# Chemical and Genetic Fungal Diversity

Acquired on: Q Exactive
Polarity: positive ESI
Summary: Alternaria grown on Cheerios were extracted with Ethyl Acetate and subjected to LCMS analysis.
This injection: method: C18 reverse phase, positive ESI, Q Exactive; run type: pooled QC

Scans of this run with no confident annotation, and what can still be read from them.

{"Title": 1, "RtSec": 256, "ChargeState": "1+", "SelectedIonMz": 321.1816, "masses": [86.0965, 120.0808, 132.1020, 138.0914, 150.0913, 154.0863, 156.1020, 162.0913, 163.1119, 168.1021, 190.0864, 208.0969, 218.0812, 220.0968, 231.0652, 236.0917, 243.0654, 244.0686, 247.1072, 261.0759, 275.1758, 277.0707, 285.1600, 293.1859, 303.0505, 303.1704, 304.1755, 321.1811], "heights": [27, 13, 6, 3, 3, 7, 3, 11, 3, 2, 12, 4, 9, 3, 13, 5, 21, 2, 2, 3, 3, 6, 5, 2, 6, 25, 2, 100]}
Likely formula C17H24N2O4 ([M+H]+, ion C17H25N2O4+). A better scan would help confirm this. Confidence 0.74.
Chance of each structure for C17H24N2O4 [M+H]+: CC(=O)NC(Cc1ccccc1)C(=O)NC(CC(C)C)C(=O)O, p=0.32; CC(=O)NC(CC(C)C)C(=O)NC(Cc1ccccc1)C(=O)O, p=0.06; other, p=0.62
Annotated peaks: m/z 86.0965 C5H12N+; m/z 120.0808 C8H10N+; m/z 132.1020 C6H14NO2+; m/z 138.0914 C8H12NO+; m/z 150.0913 C9H12NO+; m/z 154.0863 C8H12NO2+; m/z 156.1020 C8H14NO2+; m/z 162.0913 C10H12NO+; m/z 163.1119 C11H15O+; m/z 168.1021 C9H14NO2+; m/z 190.0864 C11H12NO2+; m/z 208.0969 C11H14NO3+; m/z 218.0812 C12H12NO3+; m/z 220.0968 C12H14NO3+; m/z 236.0917 C12H14NO4+ (loss of C5H11N); m/z 247.1072 C13H15N2O3+ (loss of C4H10O); m/z 275.1758 C16H23N2O2+ (loss of CH2O2); m/z 285.1600 C17H21N2O2+ (loss of 2 H2O); m/z 293.1859 C16H25N2O3+ (loss of CO); m/z 303.1704 C17H23N2O3+ (loss of H2O); m/z 321.1811 C17H25N2O4+ (precursor)

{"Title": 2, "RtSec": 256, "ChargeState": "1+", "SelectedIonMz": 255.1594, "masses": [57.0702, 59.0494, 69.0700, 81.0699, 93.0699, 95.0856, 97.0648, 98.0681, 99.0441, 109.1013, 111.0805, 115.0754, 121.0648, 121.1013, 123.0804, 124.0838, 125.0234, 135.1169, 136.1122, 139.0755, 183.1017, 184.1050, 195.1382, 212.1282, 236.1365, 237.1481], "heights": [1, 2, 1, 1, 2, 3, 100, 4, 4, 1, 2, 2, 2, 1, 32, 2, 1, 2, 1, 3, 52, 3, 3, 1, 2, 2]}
Likely formula C14H22O4 ([M+H]+, ion C14H23O4+). Confidence 0.84.
Annotated peaks: m/z 97.0648 C6H9O+; m/z 99.0441 C5H7O2+; m/z 123.0804 C8H11O+; m/z 183.1017 C10H15O3+ (loss of C4H8O)

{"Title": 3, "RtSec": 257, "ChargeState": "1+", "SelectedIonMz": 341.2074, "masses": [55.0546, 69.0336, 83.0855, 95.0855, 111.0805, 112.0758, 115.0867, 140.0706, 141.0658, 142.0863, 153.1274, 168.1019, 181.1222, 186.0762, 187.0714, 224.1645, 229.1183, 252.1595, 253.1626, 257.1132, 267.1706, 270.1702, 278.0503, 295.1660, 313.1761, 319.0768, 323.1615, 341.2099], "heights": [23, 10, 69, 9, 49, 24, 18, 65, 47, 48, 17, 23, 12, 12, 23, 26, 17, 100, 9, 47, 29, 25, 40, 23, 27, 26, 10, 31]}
Best ion formula, uncertain: C20H30NaO3+. May be an in-source fragment. Much of the strong signal is not assigned to this ion.

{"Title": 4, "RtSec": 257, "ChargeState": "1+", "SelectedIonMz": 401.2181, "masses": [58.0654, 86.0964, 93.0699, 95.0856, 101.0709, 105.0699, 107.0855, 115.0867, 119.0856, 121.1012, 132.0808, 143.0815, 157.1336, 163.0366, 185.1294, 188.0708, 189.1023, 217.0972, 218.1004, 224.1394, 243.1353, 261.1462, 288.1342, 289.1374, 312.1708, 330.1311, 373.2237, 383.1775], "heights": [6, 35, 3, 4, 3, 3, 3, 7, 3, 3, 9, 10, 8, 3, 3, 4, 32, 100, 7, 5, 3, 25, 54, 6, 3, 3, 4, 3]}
[M+H]+ of C21H28N4O4; a weak lead is CC(C)CC1NC(=O)C(C)NC(=O)CNC(=O)C(=Cc2ccccc2)N(C)C1=O or something close to it. Confidence 0.51.
Chance of each structure for C21H28N4O4 [M+H]+: CC(C)CC1NC(=O)C(C)NC(=O)CNC(=O)C(=Cc2ccccc2)N(C)C1=O, p=0.22; CCC(C)C1NC(=O)C(C)NC(=O)CNC(=O)C(=Cc2ccccc2)N(C)C1=O (in silico), p=0.03; other, p=0.75
Annotated peaks: m/z 58.0654 C3H8N+; m/z 86.0964 C5H12N+; m/z 115.0867 C5H11N2O+; m/z 132.0808 C9H10N+; m/z 143.0815 C6H11N2O2+; m/z 157.1336 C8H17N2O+; m/z 189.1023 C11H13N2O+; m/z 217.0972 C12H13N2O2+; m/z 224.1394 C11H18N3O2+; m/z 288.1342 C15H18N3O3+

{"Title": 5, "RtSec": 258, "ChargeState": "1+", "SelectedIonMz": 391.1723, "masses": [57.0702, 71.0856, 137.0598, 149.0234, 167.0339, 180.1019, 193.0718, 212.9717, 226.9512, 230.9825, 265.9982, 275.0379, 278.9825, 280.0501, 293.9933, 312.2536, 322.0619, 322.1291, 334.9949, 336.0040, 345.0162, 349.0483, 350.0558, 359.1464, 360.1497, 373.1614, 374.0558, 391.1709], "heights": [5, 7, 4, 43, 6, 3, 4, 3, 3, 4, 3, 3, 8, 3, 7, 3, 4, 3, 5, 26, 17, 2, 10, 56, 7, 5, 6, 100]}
Likely formula C19H28O7 ([M+Na]+, ion C19H28NaO7+). Confidence 0.81.
Annotated peaks: m/z 57.0702 C4H9+; m/z 71.0856 C5H11+; m/z 137.0598 C8H9O2+; m/z 149.0234 C8H5O3+; m/z 167.0339 C8H7O4+; m/z 359.1464 C18H24NaO6+ (loss of CH4O); m/z 373.1614 C19H26NaO6+ (loss of H2O); m/z 391.1709 C19H28NaO7+ (precursor)

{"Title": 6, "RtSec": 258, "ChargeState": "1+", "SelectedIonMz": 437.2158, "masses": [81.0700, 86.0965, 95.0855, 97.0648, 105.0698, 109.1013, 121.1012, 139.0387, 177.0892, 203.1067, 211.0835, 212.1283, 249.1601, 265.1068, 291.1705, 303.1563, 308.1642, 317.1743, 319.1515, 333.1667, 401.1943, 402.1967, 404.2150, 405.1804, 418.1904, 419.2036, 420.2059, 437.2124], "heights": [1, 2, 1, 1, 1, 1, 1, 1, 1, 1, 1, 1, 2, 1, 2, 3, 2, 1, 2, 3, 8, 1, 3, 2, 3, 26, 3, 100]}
Likely formula C21H34O8 ([M+Na]+, ion C21H34NaO8+). Confidence 0.80.
Chance of each structure for C21H34O8 [M+Na]+: CCCCCC(C=CC=CC=CC1CC(C(CCCC(=O)OC)OO)OO1)OO, p=0.21; other, p=0.79
Annotated peaks: m/z 81.0700 C6H9+; m/z 95.0855 C7H11+; m/z 109.1013 C8H13+; m/z 203.1067 C13H15O2+; m/z 265.1068 C14H17O5+; m/z 303.1563 C16H24NaO4+; m/z 317.1743 C19H25O4+; m/z 319.1515 C16H24NaO5+; m/z 333.1667 C17H26NaO5+; m/z 419.2036 C21H32NaO7+ (loss of H2O); m/z 437.2124 C21H34NaO8+ (precursor)

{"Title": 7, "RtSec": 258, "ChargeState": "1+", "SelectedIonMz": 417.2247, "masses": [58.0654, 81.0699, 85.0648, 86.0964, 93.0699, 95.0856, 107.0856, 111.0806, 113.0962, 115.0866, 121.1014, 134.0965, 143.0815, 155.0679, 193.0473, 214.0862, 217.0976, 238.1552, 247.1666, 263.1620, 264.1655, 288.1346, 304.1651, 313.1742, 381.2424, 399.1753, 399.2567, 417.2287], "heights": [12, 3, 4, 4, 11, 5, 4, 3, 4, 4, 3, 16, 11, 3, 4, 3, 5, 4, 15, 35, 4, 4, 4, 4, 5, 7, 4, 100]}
Tentative formulas, best first: C20H29N6O4+ 0.19. Small ions: 143.0815 C6H11N2O2+, 134.0965 C9H12N+, 121.1014 C9H13+, 115.0866 C5H11N2O+, 113.0962 C7H13O+, 111.0806 C7H11O+, 107.0856 C8H11+, 95.0856 C7H11+, 93.0699 C7H9+, 86.0964 C5H12N+, 85.0648 C5H9O+, 81.0699 C6H9+, 58.0654 C3H8N+.

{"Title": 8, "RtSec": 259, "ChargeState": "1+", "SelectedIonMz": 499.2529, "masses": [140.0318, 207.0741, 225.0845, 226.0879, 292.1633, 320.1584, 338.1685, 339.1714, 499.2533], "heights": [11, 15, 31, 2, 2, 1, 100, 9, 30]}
Best ion formula, uncertain: C24H36N4NaO6+. Confidence 0.54.
Annotated peaks: m/z 140.0318 C4H7NNaO3+; m/z 207.0741 C8H12N2NaO3+; m/z 225.0845 C8H14N2NaO4+; m/z 338.1685 C14H25N3NaO5+; m/z 499.2533 C24H36N4NaO6+ (precursor)

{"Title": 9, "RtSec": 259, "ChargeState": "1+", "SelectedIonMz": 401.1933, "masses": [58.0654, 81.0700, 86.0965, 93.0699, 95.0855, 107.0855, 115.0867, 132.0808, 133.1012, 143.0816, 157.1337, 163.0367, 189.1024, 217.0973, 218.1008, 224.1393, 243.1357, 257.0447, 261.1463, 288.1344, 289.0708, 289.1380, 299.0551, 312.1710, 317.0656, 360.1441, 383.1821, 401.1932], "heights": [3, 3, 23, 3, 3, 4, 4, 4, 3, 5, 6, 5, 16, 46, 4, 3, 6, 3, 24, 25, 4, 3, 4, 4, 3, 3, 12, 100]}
Tentative formulas, best first: C19H25N6O4+ 0.71. Top candidate: [M+H]+ of C19H24N6O4. Assuming C19H25N6O4+: main product ions: 383.1821 C19H23N6O3+, 312.1710 C18H22N3O2+, 288.1344 C15H18N3O3+, 261.1463 C12H17N6O+, 243.1357 C12H15N6+, 224.1393 C11H18N3O2+, 217.0973 C12H13N2O2+, 189.1024 C11H13N2O+, 157.1337 C8H17N2O+, 143.0816 C6H11N2O2+, 133.1012 C10H13+, 132.0808 C9H10N+, 115.0867 C5H11N2O+, 107.0855 C8H11+, 95.0855 C7H11+, 93.0699 C7H9+, 86.0965 C5H12N+, 81.0700 C6H9+, 58.0654 C3H8N+. Neutral losses: H2O to 383.1821.

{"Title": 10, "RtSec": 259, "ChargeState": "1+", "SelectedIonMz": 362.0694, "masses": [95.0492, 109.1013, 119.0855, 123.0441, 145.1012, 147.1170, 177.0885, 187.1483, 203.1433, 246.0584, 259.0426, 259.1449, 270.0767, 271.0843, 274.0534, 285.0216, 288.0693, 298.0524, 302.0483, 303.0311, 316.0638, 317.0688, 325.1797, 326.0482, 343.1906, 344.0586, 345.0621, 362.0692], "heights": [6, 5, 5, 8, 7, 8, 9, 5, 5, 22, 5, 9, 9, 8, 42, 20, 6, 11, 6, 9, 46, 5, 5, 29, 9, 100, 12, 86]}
Reads as iron adduct ion (FeC16H20NO5+). Confidence 0.55.

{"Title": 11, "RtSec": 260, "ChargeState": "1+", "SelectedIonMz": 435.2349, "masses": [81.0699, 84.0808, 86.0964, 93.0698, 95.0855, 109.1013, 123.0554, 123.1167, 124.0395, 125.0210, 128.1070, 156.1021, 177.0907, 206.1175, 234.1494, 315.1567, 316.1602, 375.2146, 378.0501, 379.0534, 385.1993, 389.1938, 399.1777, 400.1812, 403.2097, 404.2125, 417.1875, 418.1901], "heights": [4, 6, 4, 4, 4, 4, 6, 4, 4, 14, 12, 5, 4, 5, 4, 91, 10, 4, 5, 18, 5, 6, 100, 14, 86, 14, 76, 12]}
Neutral losses: CH4O to 403.2097. Small ions: 128.1070 C7H14NO+, 123.0554 C6H7N2O+, 84.0808 C5H10N+.

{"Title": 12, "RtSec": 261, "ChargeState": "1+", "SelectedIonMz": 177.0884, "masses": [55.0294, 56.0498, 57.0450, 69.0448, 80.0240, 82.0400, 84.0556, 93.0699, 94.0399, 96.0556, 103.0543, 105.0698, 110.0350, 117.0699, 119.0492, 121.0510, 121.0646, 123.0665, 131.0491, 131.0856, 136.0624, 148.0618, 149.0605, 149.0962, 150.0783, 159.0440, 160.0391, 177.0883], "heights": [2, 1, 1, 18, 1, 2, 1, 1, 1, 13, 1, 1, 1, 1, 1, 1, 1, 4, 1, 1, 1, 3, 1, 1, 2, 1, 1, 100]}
Likely formula C7H8N6 ([M+H]+, ion C7H9N6+). Confidence 0.74.
Annotated peaks: m/z 55.0294 C2H3N2+; m/z 56.0498 C3H6N+; m/z 57.0450 C2H5N2+; m/z 69.0448 C3H5N2+; m/z 80.0240 C3H2N3+ (loss of C4H7N3); m/z 82.0400 C3H4N3+ (loss of C4H5N3); m/z 84.0556 C3H6N3+ (loss of C4H3N3); m/z 94.0399 C4H4N3+ (loss of C3H5N3); m/z 96.0556 C4H6N3+ (loss of C3H3N3); m/z 121.0510 C5H5N4+ (loss of C2H4N2); m/z 123.0665 C5H7N4+ (loss of C2H2N2); m/z 136.0624 C5H6N5+ (loss of C2H3N); m/z 148.0618 C6H6N5+ (loss of CH3N); m/z 150.0783 C6H8N5+ (loss of HCN); m/z 177.0883 C7H9N6+ (precursor)

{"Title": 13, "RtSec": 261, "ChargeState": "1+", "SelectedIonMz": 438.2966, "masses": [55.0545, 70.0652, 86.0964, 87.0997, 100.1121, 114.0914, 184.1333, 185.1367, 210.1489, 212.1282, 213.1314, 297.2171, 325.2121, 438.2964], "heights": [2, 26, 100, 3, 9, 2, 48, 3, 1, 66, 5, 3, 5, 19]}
Likely formula C23H39N3O5 ([M+H]+, ion C23H40N3O5+). Class: Peptidomimetics. Confidence 0.82.
Annotated peaks: m/z 70.0652 C4H8N+; m/z 86.0964 C5H12N+; m/z 100.1121 C6H14N+; m/z 184.1333 C10H18NO2+; m/z 212.1282 C11H18NO3+; m/z 325.2121 C17H29N2O4+; m/z 438.2964 C23H40N3O5+ (precursor)

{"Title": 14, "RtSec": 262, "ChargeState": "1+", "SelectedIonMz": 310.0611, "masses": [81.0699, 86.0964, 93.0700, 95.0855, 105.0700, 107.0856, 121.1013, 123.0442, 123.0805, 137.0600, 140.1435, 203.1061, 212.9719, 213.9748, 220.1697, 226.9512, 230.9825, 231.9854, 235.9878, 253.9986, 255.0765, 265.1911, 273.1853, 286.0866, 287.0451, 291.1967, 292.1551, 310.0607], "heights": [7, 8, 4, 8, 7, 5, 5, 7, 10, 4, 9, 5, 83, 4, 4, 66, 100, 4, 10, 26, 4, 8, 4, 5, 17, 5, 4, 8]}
Likely inorganic or metal-containing ion. A better scan would help confirm this. Confidence 0.78.

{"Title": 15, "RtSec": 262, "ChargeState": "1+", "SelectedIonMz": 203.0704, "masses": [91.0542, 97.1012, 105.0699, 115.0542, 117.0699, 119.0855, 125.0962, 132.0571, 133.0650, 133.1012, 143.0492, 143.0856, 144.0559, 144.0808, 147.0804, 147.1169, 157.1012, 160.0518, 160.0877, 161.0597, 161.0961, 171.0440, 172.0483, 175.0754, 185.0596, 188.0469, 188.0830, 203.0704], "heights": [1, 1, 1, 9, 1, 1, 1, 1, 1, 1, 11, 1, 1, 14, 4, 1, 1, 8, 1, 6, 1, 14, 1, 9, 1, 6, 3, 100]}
Ion formula C12H11O3+; adduct and structure open. Confidence 1.00.
Annotated peaks: m/z 91.0542 C7H7+; m/z 105.0699 C8H9+ (loss of C4H2O3); m/z 115.0542 C9H7+ (loss of C3H4O3); m/z 117.0699 C9H9+ (loss of C3H2O3); m/z 119.0855 C9H11+ (loss of C3O3); m/z 133.0650 C9H9O+ (loss of C3H2O2); m/z 143.0492 C10H7O+ (loss of C2H4O2); m/z 147.0804 C10H11O+ (loss of C2O2); m/z 160.0518 C10H8O2+•; m/z 161.0597 C10H9O2+ (loss of C2H2O); m/z 171.0440 C11H7O2+ (loss of CH4O); m/z 175.0754 C11H11O2+ (loss of CO); m/z 185.0596 C12H9O2+ (loss of H2O); m/z 188.0469 C11H8O3+•; m/z 203.0704 C12H11O3+ (precursor)

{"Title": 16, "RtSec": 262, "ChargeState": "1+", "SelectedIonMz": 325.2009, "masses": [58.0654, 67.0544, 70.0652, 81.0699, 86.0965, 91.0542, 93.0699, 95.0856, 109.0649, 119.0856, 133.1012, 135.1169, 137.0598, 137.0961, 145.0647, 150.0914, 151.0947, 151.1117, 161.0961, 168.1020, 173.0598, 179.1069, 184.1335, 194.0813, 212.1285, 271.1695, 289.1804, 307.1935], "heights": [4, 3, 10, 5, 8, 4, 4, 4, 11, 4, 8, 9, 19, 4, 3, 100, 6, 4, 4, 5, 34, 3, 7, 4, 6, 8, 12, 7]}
Best ion formula, uncertain: C18H29O5+.

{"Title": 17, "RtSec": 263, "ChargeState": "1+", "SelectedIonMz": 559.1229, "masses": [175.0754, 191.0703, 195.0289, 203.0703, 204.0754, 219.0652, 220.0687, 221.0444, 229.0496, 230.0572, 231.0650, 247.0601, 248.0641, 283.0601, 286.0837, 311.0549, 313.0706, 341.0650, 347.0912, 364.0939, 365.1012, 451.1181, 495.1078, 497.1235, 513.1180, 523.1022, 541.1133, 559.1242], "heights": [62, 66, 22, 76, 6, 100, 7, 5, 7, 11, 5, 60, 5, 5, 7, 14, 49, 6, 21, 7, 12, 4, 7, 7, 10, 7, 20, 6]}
Likely formula C30H22O11 ([M+H]+, ion C30H23O11+). Confidence 0.89.
Annotated peaks: m/z 175.0754 C11H11O2+; m/z 191.0703 C11H11O3+; m/z 195.0289 C9H7O5+; m/z 203.0703 C12H11O3+; m/z 219.0652 C12H11O4+; m/z 221.0444 C11H9O5+; m/z 229.0496 C13H9O4+; m/z 230.0572 C13H10O4+•; m/z 231.0650 C13H11O4+; m/z 247.0601 C13H11O5+; m/z 283.0601 C16H11O5+; m/z 311.0549 C17H11O6+; m/z 313.0706 C17H13O6+; m/z 341.0650 C18H13O7+; m/z 347.0912 C21H15O5+; m/z 365.1012 C21H17O6+; m/z 451.1181 C28H19O6+; m/z 495.1078 C29H19O8+ (loss of CH2O2 + H2O); m/z 497.1235 C29H21O8+ (loss of CH2O3); m/z 513.1180 C29H21O9+ (loss of CH2O2); m/z 523.1022 C30H19O9+ (loss of 2 H2O); m/z 541.1133 C30H21O10+ (loss of H2O); m/z 559.1242 C30H23O11+ (precursor)

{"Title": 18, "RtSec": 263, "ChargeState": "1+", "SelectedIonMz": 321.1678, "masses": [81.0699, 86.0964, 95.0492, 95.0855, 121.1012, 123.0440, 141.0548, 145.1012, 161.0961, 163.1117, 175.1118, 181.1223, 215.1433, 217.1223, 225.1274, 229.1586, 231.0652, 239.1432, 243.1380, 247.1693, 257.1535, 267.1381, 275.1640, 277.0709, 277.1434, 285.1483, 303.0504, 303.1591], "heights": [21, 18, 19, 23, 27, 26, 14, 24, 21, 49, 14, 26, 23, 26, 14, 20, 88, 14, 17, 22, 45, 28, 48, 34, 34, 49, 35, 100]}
Small ions: 163.1117 C11H15O+, 145.1012 C11H13+, 141.0548 C7H9O3+, 123.0440 C7H7O2+, 121.1012 C9H13+, 95.0855 C7H11+, 95.0492 C6H7O+, 86.0964 C5H12N+, 81.0699 C6H9+.

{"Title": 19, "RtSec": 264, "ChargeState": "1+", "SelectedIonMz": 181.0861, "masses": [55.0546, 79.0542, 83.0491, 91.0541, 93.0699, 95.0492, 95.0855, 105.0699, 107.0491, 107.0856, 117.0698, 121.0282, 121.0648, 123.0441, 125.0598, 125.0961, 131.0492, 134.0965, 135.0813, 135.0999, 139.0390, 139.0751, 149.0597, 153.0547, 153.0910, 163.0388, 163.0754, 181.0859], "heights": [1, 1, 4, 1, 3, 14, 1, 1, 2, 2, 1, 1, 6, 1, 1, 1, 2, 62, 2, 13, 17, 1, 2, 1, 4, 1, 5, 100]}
Likely formula C10H12O3 ([M+H]+, ion C10H13O3+).
